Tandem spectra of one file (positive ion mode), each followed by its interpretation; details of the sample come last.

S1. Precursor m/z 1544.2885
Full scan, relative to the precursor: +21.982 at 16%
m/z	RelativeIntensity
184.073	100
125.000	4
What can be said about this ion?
A weak lead: SM 38:0;O2, C43H89N2O6P, [2M+Na]+. This ion alone may not settle the call. tR 11.3 min.

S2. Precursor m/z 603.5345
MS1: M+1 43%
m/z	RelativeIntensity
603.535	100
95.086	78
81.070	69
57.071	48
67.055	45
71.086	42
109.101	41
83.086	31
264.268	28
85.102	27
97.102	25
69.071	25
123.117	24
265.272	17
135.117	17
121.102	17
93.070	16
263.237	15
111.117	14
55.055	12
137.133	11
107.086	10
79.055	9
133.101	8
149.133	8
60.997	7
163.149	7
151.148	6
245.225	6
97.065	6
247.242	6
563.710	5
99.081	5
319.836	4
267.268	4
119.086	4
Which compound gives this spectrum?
C39H71O4+; most likely C39H72O5 as [M+H-H2O]+. No structure assigned. Likely class: Glycerolipids. tR 11.8 min.
Peak assignments: 55.055: C4H7+; 57.071: C4H9+; 67.055: C5H7+; 69.071: C5H9+; 71.086: C5H11+; 79.055: C6H7+; 81.070: C6H9+; 83.086: C6H11+; 85.102: C6H13+; 93.070: C7H9+; 95.086: C7H11+; 97.065: C6H9O+; 97.102: C7H13+; 99.081: C6H11O+; 107.086: C8H11+; 109.101: C8H13+; 111.117: C8H15+; 119.086: C9H11+; 121.102: C9H13+; 123.117: C9H15+; 133.101: C10H13+; 135.117: C10H15+; 137.133: C10H17+; 149.133: C11H17+; 151.148: C11H19+; 163.149: C12H19+; 247.242: C18H31+; 263.237: C18H31O+; 267.268: C18H35O+; 603.535: precursor

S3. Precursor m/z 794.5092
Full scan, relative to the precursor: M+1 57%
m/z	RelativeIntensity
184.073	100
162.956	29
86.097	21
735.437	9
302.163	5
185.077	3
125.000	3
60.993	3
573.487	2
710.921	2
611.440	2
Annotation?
[M+K]+ of C42H78NO8P; a weak lead is PE-NMe(16:0/20:3(8Z,11Z,14Z)), CCCCCC=CCC=CCC=CCCCCCCC(=O)OC(COC(=O)CCCCCCCCCCCCCCC)COP(=O)(O)OCCNC or something close to it. Likely class: Glycerophospholipids. This ion alone may not settle the call. tR 9.2 min.
Peak assignments: 86.097: C5H12N+; 162.956: C2H5KO4P+; 735.437: C39H69KO8P+ (loss of C3H9N)

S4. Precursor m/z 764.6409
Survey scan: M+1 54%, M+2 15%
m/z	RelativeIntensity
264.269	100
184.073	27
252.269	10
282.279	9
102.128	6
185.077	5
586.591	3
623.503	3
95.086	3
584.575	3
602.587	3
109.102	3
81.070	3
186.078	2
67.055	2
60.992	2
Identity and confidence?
Likely the lipid HexCer 40:2;O2 (C46H87NO8, [M+H-H2O]+). tR 11.4 min.
Peak assignments: 102.128: C6H16N+; 184.073: C9H12O4+•; 252.269: C17H34N+; 264.269: C18H34N+; 282.279: C18H36NO+

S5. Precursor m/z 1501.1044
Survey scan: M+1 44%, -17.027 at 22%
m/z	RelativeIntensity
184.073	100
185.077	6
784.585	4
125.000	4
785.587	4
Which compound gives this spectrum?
Lipid PE 36:3 (C41H76NO8P, [2M+NH4]+); chains and positions are not fixed. This ion alone may not settle the call. tR 10.1 min.
Peak assignments: 125.000: C2H6O4P+

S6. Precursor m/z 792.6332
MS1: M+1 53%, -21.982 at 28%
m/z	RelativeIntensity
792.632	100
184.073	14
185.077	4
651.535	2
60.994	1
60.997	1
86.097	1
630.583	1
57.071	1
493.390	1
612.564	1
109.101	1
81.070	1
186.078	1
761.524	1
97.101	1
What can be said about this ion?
Fragments with one fitting formula: 109.101 C8H13+, 86.097 C5H12N+, 81.070 C6H9+, 57.071 C4H9+. No confident formula. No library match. tR 11.7 min.

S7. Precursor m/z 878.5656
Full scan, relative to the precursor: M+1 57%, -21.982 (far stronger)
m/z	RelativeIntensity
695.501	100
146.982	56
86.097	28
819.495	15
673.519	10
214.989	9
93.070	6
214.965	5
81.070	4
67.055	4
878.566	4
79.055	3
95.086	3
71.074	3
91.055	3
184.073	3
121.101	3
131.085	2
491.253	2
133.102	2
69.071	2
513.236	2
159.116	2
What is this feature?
C50H82NNaO8P+; most likely C50H82NO8P as [M+Na]+. No structure assigned. Likely class: Glycerophospholipids. tR 9.0 min.
Peak assignments: 81.070: C6H9+; 86.097: C5H12N+; 93.070: C7H9+; 146.982: C2H5NaO4P+; 819.495: C47H73NaO8P+ (loss of C3H9N); 878.566: precursor

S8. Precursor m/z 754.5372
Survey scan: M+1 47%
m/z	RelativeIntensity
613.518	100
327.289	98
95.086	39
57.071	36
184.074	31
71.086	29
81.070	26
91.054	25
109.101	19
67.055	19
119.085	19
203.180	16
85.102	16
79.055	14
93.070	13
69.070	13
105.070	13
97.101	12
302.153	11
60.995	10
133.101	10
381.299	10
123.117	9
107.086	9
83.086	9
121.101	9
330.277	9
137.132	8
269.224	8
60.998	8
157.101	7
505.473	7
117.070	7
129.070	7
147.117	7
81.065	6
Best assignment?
The ion is C42H77NO8P+. Likely class: Glycerophospholipids. tR 10.3 min.
Peak assignments: 57.071: C4H9+; 67.055: C5H7+; 69.070: C5H9+; 71.086: C5H11+; 79.055: C6H7+; 81.070: C6H9+; 83.086: C6H11+; 85.102: C6H13+; 91.054: C7H7+; 93.070: C7H9+; 95.086: C7H11+; 97.101: C7H13+; 105.070: C8H9+; 107.086: C8H11+; 109.101: C8H13+; 117.070: C9H9+; 119.085: C9H11+; 121.101: C9H13+; 123.117: C9H15+; 129.070: C10H9+; 133.101: C10H13+; 137.132: C10H17+; 147.117: C11H15+; 184.074: C5H15NO4P+; 203.180: C15H23+; 302.153: C14H25NO4P+; 327.289: C20H39O3+

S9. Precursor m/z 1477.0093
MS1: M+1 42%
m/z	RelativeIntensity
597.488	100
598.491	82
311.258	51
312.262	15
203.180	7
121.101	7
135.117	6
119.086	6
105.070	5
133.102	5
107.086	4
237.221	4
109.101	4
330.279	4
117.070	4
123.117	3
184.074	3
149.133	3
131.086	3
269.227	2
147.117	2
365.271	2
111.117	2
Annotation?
Fragments with one fitting formula: 135.117 C10H15+, 121.101 C9H13+, 119.086 C9H11+. No confident formula. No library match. tR 9.1 min.

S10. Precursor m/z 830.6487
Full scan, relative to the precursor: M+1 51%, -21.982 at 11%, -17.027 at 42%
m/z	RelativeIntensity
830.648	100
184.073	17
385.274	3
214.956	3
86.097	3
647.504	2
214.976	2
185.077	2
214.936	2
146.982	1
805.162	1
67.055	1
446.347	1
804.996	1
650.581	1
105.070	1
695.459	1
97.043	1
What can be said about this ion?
Fragments with one fitting formula: 105.070 C8H9+, 86.097 C5H12N+, 67.055 C5H7+. No confident formula. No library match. tR 11.4 min.

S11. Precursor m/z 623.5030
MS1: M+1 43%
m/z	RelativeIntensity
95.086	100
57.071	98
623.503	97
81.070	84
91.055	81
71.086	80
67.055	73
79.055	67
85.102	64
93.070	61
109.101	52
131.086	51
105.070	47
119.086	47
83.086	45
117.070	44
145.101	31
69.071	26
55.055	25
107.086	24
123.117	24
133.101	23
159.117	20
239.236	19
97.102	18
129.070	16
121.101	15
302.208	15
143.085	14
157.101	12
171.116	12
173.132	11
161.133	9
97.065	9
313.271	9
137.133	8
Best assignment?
Tentative composition C41H67O4+. tR 9.8 min.
Peak assignments: 55.055: C4H7+; 57.071: C4H9+; 67.055: C5H7+; 69.071: C5H9+; 71.086: C5H11+; 79.055: C6H7+; 81.070: C6H9+; 83.086: C6H11+; 85.102: C6H13+; 91.055: C7H7+; 93.070: C7H9+; 95.086: C7H11+; 97.065: C6H9O+; 97.102: C7H13+; 105.070: C8H9+; 107.086: C8H11+; 109.101: C8H13+; 117.070: C9H9+; 119.086: C9H11+; 121.101: C9H13+; 123.117: C9H15+; 129.070: C10H9+; 131.086: C10H11+; 133.101: C10H13+; 137.133: C10H17+; 143.085: C11H11+; 145.101: C11H13+; 157.101: C12H13+; 159.117: C12H15+; 161.133: C12H17+; 173.132: C13H17+; 623.503: precursor

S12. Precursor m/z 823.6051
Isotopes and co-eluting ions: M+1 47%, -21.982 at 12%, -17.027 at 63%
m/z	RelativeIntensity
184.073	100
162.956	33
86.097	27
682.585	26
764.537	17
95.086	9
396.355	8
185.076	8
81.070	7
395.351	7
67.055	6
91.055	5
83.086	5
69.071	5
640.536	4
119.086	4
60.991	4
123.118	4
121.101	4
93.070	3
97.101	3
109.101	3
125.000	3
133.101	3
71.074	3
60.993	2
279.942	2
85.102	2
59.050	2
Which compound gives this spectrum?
Fragments with one fitting formula: 95.086 C7H11+, 91.055 C7H7+, 86.097 C5H12N+, 83.086 C6H11+, 81.070 C6H9+, 67.055 C5H7+. No confident formula. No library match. tR 11.3 min.

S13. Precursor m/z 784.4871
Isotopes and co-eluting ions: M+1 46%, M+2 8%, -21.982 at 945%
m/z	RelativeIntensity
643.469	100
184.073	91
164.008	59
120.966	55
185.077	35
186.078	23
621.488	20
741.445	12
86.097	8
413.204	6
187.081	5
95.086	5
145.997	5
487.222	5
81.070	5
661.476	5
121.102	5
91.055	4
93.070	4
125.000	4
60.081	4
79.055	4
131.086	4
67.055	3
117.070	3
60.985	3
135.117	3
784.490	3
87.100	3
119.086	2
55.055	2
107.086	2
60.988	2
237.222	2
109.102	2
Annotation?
Tentative composition C43H72NNaO8P+. tR 8.8 min.

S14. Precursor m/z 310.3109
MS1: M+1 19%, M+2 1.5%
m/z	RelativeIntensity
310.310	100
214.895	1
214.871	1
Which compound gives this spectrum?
The ion is C20H40NO+. May be an in-source fragment. tR 11.5 min.

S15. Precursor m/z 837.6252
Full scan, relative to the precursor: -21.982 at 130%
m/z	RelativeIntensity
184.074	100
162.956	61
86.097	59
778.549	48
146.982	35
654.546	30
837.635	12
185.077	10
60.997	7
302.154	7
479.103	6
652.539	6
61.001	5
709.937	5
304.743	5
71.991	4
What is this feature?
Tentative composition C46H91KN2O6P+. This ion alone may not settle the call. tR 11.5 min.
Peak assignments: 86.097: C5H12N+; 162.956: C2H5KO4P+; 837.635: precursor

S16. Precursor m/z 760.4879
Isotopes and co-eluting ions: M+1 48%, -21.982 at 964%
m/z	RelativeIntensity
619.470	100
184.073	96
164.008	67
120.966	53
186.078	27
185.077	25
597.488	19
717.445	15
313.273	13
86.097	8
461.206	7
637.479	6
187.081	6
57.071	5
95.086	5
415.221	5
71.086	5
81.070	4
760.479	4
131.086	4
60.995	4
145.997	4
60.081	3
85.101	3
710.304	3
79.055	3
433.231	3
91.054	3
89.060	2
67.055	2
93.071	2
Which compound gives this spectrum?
The ion is C41H72NNaO8P+. tR 9.4 min.

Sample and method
Organism: Mus musculus
MS platform: Thermo Q Exactive HF-X Orbitrap
Study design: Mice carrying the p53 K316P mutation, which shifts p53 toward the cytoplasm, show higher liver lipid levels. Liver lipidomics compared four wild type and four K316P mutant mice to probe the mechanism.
Strain: C57BL/6J
Method: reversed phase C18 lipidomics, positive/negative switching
Genotype: p53 K316P mutant
Extract: water/methanol/MTBE liquid-liquid partition
Material: liver
Project: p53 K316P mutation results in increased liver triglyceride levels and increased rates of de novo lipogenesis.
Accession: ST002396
